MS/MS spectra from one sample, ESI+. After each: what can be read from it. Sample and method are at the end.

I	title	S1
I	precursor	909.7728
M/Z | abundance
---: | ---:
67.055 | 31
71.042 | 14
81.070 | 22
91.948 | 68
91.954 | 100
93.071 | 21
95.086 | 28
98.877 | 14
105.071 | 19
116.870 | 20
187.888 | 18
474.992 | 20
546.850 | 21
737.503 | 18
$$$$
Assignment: Tentative composition C58H102NO6+. The selected precursor is its M+1 isotope peak. Eluted at 20.0 min. Energy setting: 27.5.

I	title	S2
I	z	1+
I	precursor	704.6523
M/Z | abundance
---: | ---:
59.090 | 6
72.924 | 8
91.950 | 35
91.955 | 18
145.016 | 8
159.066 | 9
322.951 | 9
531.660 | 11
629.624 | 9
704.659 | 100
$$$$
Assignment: The ion is C43H87NNaO4+. This ion alone may not settle the call. Eluted at 18.0 min. Energy setting: 27.5.

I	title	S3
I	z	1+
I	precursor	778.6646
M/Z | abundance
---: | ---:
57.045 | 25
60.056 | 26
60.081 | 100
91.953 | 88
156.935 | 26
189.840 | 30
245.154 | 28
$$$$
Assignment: By mass alone: 60.081 C3H10N+, 57.045 C2H5N2+. Eluted at 18.0 min. Energy setting: 27.5.

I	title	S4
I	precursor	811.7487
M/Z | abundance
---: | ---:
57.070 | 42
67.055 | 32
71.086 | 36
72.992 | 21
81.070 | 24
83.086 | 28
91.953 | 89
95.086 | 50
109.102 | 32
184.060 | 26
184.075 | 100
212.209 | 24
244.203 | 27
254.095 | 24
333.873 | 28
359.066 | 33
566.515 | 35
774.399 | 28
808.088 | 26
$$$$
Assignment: By mass alone: 109.102 C8H13+, 95.086 C7H11+, 83.086 C6H11+, 81.070 C6H9+, 72.992 C2HO3+, 71.086 C5H11+, 67.055 C5H7+, 57.070 C4H9+. Eluted at 20.5 min. Energy setting: 27.5.

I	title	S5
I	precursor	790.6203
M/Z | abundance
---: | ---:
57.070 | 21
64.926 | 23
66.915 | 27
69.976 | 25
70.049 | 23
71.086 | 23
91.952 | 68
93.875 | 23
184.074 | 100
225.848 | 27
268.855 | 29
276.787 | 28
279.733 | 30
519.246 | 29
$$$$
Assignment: By mass alone: 71.086 C5H11+, 57.070 C4H9+. Eluted at 19.6 min. Energy setting: 27.5.

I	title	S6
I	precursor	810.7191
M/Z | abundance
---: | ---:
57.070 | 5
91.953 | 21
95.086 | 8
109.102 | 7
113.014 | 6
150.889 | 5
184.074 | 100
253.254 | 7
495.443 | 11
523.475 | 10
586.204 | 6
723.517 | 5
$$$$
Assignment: By mass alone: 109.102 C8H13+, 57.070 C4H9+. Eluted at 18.6 min. Energy setting: 27.5.

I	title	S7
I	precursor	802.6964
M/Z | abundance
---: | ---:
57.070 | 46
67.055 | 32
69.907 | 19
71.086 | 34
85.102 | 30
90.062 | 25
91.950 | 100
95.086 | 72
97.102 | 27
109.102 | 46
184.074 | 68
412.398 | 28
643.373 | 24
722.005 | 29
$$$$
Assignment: By mass alone: 109.102 C8H13+, 97.102 C7H13+, 95.086 C7H11+, 85.102 C6H13+, 71.086 C5H11+, 67.055 C5H7+, 57.070 C4H9+. Eluted at 19.7 min. Energy setting: 27.5.

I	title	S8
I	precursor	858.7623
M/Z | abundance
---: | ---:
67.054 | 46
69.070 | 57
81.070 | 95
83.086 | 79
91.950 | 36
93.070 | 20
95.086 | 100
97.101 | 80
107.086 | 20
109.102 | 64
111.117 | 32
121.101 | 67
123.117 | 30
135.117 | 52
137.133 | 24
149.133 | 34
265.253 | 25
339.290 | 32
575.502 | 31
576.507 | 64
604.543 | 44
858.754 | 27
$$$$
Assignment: Tentative composition C55H101O6+. Eluted at 20.7 min. Energy setting: 27.5.

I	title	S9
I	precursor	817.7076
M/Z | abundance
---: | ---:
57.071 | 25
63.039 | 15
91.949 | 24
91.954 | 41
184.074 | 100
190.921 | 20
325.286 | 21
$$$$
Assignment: Tentative composition C47H96N2O6P+. The selected precursor is its M+2 isotope peak. Eluted at 18.9 min. Energy setting: 27.5.

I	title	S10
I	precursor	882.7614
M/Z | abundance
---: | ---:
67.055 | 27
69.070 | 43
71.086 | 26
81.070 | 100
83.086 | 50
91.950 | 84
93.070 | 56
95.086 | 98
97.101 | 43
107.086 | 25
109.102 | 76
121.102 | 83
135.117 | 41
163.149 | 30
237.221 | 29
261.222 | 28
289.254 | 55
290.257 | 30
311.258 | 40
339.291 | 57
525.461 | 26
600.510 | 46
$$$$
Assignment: Tentative composition C57H101O6+. Eluted at 20.5 min. Energy setting: 27.5.

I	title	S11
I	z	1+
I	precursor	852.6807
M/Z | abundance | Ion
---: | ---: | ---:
60.924 | 21 | 
86.097 | 37 | C5H12N+
91.953 | 100 | 
109.982 | 27 | 
146.982 | 70 | C2H5NaO4P+
184.074 | 62 | 
669.628 | 54 | 
793.616 | 50 | C45H87NaO7P+ loss of C3H9N
$$$$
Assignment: The ion is C48H96NNaO7P+. Class: Glycerophospholipids. This ion alone may not settle the call. Eluted at 17.8 min. Energy setting: 27.5.

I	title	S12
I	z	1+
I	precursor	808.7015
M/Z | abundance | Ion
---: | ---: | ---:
60.045 | 2 | 
91.953 | 6 | 
121.101 | 2 | 
135.117 | 2 | 
146.982 | 6 | 
164.009 | 4 | 
184.074 | 28 | 
238.182 | 2 | 
252.270 | 10 | C17H34N+
264.269 | 100 | C18H34N+
266.282 | 3 | 
270.180 | 2 | 
278.966 | 2 | 
282.280 | 10 | C18H36NO+
376.179 | 3 | 
382.406 | 5 | C25H52NO+
429.884 | 2 | 
594.850 | 2 | 
742.395 | 2 | 
779.722 | 3 | 
$$$$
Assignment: C49H94NO7+; most likely C49H95NO8 as [M+H-H2O]+. No structure assigned. Eluted at 17.5 min. Energy setting: 27.5.

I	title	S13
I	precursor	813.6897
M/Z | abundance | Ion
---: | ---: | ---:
57.070 | 14 | C4H9+
67.055 | 8 | C5H7+
69.070 | 4 | C5H9+
71.086 | 11 | C5H11+
81.070 | 13 | C6H9+
83.086 | 5 | C6H11+
85.101 | 10 | C6H13+
91.951 | 13 | 
93.070 | 5 | C7H9+
95.086 | 20 | C7H11+
97.101 | 5 | C7H13+
109.101 | 14 | C8H13+
117.070 | 4 | 
119.086 | 5 | C9H11+
123.117 | 4 | C9H15+
183.175 | 9 | C12H23O+
184.074 | 100 | C5H15NO4P+
185.076 | 4 | 
211.206 | 6 | C14H27O+
467.412 | 15 | 
468.414 | 18 | 
568.444 | 4 | 
$$$$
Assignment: Probably SM 42:2;O2, C47H93N2O6P, as [M+H]+. This scan alone may not settle the call. Eluted at 18.1 min. Energy setting: 27.5.

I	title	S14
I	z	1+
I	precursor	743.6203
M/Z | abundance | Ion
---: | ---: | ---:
57.070 | 32 | C4H9+
71.086 | 25 | C5H11+
84.089 | 25 | 
91.953 | 62 | 
109.102 | 45 | C8H13+
121.102 | 31 | C9H13+
152.052 | 32 | 
189.165 | 50 | C14H21+
203.180 | 68 | C15H23+
220.866 | 28 | 
257.211 | 60 | C15H29O3+
269.227 | 76 | C20H29+
287.238 | 100 | C20H31O+
439.383 | 33 | C27H51O4+
447.039 | 31 | 
532.427 | 31 | 
689.366 | 34 | 
706.201 | 35 | 
$$$$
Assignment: C47H83O6+; most likely C47H82O6 as [M+H]+. No structure assigned. Eluted at 17.5 min. Energy setting: 27.5.

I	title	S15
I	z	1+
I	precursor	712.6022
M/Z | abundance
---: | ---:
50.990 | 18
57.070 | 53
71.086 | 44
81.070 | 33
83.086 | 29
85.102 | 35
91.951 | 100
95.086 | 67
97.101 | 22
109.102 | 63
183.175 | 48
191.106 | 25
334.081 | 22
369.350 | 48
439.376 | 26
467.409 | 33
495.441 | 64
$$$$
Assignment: By mass alone: 109.102 C8H13+, 97.101 C7H13+, 95.086 C7H11+, 85.102 C6H13+, 83.086 C6H11+, 81.070 C6H9+, 71.086 C5H11+, 57.070 C4H9+. Eluted at 20.7 min. Energy setting: 27.5.

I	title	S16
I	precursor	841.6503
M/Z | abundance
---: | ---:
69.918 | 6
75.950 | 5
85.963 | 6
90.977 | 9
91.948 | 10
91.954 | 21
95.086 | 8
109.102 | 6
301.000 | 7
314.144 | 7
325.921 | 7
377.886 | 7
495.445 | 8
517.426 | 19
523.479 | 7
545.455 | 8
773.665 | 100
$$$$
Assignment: By mass alone: 109.102 C8H13+, 95.086 C7H11+. Eluted at 20.3 min. Energy setting: 27.5.

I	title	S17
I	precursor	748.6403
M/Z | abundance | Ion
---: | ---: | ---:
57.070 | 9 | C4H9+
71.086 | 9 | C5H11+
85.874 | 5 | 
91.949 | 27 | 
91.955 | 10 | 
95.086 | 10 | C7H11+
98.937 | 5 | 
109.102 | 7 | C8H13+
204.869 | 5 | 
441.348 | 5 | 
468.417 | 6 | 
469.418 | 8 | 
491.401 | 10 | 
496.446 | 9 | 
497.449 | 13 | 
498.453 | 11 | C30H60NO4+
519.435 | 7 | C31H60NaO4+
520.438 | 5 | C30H59NNaO4+
525.481 | 5 | 
526.486 | 6 | C32H64NO4+
538.683 | 5 | 
748.643 | 100 | precursor
$$$$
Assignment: Tentative composition C44H87NNaO6+. This ion alone may not settle the call. Eluted at 19.5 min. Energy setting: 27.5.

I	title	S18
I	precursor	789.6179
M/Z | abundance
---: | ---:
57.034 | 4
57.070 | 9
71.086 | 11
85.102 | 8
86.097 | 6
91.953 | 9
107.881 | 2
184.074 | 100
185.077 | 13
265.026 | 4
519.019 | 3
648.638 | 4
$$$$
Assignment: Tentatively the lipid PC 36:1 (C44H86NO8P, [M+H]+). The selected precursor is its M+1 isotope peak. Eluted at 17.8 min. Energy setting: 27.5.

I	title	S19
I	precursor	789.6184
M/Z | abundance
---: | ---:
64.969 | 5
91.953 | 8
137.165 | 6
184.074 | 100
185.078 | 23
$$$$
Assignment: Lipid PC 36:1 (C44H86NO8P, [M+H]+); chains and positions are not fixed. The selected precursor is its M+1 isotope peak. Eluted at 18.9 min. Energy setting: 27.5.

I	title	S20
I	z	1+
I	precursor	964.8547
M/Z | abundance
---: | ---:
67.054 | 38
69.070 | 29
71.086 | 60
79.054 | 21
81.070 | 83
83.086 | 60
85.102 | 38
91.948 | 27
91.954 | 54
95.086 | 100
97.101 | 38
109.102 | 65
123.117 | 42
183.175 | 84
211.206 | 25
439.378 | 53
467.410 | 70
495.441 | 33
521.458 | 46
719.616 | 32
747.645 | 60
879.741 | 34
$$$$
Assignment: By mass alone: 123.117 C9H15+, 109.102 C8H13+, 97.101 C7H13+, 85.102 C6H13+, 83.086 C6H11+, 71.086 C5H11+, 69.070 C5H9+. Eluted at 20.6 min. Energy setting: 27.5.

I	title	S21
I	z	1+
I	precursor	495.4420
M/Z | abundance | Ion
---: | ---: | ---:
54.022 | 16 | 
57.070 | 70 | C4H9+
66.955 | 17 | 
71.086 | 51 | C5H11+
81.070 | 51 | C6H9+
83.086 | 21 | C6H11+
85.101 | 41 | C6H13+
91.953 | 46 | 
95.086 | 100 | C7H11+
109.102 | 61 | C8H13+
123.117 | 21 | C9H15+
166.856 | 22 | 
183.175 | 28 | C12H23O+
475.315 | 22 | 
495.442 | 57 | precursor
$$$$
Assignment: Tentative composition C31H59O4+. Eluted at 19.4 min. Energy setting: 27.5.

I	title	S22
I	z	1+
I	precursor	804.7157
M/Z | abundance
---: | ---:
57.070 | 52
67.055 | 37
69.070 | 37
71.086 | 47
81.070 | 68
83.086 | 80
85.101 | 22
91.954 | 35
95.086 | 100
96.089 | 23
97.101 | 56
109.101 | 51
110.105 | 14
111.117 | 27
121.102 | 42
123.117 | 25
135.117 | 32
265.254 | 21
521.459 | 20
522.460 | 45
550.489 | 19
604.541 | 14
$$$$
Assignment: Tentative composition C51H95O6+. Eluted at 20.3 min. Energy setting: 27.5.

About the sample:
Organism or sample type: Mus musculus
Acquired on: Thermo Q Exactive Orbitrap
This injection: material: blood plasma; medium: linoleic acid-enriched diet; treatment: dimethyl fumarate; diet: LA; chromatography: Reversed phase; Thermo Acclaim C30 (150 x 2.1mm,3um); sample source: Plasma
Title: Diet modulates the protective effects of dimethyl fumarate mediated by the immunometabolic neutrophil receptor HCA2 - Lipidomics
